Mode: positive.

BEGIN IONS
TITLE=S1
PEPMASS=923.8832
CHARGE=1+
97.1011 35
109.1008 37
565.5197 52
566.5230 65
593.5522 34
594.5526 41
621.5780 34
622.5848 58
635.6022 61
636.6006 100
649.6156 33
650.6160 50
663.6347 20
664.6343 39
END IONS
Ion formula C58H116NO6+; adduct and structure open. What was isolated is the M+1 isotope of that ion. Retention time: 21.8 min. CE 30.

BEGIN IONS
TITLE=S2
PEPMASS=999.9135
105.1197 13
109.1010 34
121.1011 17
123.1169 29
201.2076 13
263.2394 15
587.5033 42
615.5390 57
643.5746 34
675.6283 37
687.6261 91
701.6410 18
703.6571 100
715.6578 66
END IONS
Ion formula C64H120NO6+; adduct and structure open. Likely class: Glycerolipids. What was isolated is the M+1 isotope of that ion. (p = 0.93). Retention time: 21.8 min. CE 30.

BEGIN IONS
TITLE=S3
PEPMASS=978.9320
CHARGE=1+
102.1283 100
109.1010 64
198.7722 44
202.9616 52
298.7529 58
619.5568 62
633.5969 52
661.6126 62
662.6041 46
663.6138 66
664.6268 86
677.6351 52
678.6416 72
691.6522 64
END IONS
Tentative composition C62H122NO6+. What was isolated is the M+2 isotope of that ion. Retention time: 21.8 min. CE 30.

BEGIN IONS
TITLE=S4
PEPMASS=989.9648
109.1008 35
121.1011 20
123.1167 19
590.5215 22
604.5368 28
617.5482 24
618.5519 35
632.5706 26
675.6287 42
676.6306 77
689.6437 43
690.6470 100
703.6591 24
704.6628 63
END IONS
Low-mass fragments fit 123.1167 C9H15+, 121.1011 C9H13+, 109.1008 C8H13+. No formula scored well. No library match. The spectrum may be mixed. Retention time: 21.8 min. CE 30.

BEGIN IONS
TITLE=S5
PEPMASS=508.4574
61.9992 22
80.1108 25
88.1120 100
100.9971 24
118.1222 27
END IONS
Low-mass fragments fit 118.1222 C6H16NO+, 88.1120 C5H14N+. No formula scored well. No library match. Retention time: 21.9 min. CE 30.

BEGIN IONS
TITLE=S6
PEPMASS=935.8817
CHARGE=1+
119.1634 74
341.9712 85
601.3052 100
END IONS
Tentative composition C59H116NO6+. What was isolated is the M+1 isotope of that ion. Retention time: 22.0 min. CE 30.

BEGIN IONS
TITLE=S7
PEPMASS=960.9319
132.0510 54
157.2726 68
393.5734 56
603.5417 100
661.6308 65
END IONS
Tentative composition C62H122NO5+. This ion alone may not settle the call. Much of the strong signal is not assigned to this ion. The spectrum may be mixed. Retention time: 22.1 min. CE 30.

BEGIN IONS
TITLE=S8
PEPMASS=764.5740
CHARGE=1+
102.1275 100 C6H16N+
138.6709 2
395.4956 2
END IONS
Tentative composition C37H82NO14+. This ion alone may not settle the call. (p = 0.57). Retention time: 22.4 min. CE 30.

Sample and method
Organism: Caenorhabditis elegans
Acquired on: Thermo Orbitrap ID-X Tribrid
Study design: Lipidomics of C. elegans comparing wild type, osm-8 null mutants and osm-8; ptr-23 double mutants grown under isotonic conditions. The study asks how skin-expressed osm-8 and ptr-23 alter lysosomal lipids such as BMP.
This injection: medium: NGM plates with OP50, 51 mM NaCl; time: day 1 adult; genotype: wild type; material: whole worms (day 1 adults); method: positive mode lipidomics, C18
Dataset: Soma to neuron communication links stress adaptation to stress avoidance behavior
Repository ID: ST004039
